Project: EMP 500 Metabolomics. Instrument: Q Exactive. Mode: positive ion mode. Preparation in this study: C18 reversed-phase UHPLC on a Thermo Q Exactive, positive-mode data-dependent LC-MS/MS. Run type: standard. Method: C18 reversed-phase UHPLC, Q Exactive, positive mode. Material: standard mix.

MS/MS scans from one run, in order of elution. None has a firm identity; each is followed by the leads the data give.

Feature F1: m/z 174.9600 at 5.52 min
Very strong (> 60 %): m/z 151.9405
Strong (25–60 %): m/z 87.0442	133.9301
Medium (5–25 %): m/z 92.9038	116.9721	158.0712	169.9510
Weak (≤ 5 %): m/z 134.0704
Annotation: Likely inorganic or metal-containing ion.

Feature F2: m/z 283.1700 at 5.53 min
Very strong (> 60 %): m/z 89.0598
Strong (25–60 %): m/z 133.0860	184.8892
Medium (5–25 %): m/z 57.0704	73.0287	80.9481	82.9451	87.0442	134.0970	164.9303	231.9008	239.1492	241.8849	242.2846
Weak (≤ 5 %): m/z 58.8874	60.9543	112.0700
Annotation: Best ion formula, uncertain: C19H23O2+. Possibly formed in the source.

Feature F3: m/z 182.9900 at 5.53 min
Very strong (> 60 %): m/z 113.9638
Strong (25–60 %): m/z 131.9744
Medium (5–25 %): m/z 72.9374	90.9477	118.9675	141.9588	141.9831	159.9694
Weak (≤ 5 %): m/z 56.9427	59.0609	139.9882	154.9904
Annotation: Likely inorganic or metal-containing ion.

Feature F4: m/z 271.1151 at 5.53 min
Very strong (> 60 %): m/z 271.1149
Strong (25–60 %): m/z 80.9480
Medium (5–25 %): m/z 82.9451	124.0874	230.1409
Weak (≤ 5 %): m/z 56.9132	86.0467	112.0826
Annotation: Likely inorganic or metal-containing ion. A better scan would help confirm this.

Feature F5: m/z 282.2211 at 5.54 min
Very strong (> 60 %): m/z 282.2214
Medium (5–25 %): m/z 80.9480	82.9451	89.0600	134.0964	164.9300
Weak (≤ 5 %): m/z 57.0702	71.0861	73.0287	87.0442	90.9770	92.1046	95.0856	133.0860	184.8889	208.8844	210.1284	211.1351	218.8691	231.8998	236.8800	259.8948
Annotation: Best ion formula, uncertain: C20H28N+. A better scan would help confirm this.

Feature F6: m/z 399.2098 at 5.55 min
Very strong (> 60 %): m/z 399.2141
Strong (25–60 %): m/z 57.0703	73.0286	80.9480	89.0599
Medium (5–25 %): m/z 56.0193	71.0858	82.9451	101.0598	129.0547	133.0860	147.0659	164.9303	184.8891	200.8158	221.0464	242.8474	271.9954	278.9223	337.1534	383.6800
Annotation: Low-mass fragments fit 133.0860 C6H13O3+, 89.0599 C4H9O2+, 73.0286 C3H5O2+, 71.0858 C5H11+, 57.0703 C4H9+.

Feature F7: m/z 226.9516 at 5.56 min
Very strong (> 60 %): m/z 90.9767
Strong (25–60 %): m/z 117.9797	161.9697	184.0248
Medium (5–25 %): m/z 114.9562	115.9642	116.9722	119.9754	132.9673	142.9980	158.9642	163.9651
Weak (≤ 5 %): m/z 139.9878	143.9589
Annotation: Likely inorganic or metal-containing ion.

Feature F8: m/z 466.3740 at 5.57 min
Very strong (> 60 %): m/z 89.0598
Strong (25–60 %): m/z 57.0704 [C4H9+]	71.0859 [C5H11+]	73.0287 [C3H5O2+]	80.9481	133.0863	239.1491 [C10H23O6+]
Medium (5–25 %): m/z 82.9451	85.1014 [C6H13+]	93.0097	99.1173 [C7H15+]	177.1133	265.7685	290.7233	300.0866	388.6615	421.3538 [C23H49O6+ (loss of CH3NO)]	453.0274
Weak (≤ 5 %): m/z 131.9269
Annotation: C24H52NO7+; most likely C24H48O7 as [M+NH4]+. No structure assigned.
Structure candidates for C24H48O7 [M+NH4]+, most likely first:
CCCCCCCCCCCCCC(=O)OCCOCCOCCOCCOCCO, p=0.07
CCCCCCCCCCCCCOCCOCCOCCOCCOCCOC=O (in silico), p=0.07
CCCCCCCCCCCCOCCOCCOCCOCCOCCOC(C)=O, p=0.04
not listed, p=0.82
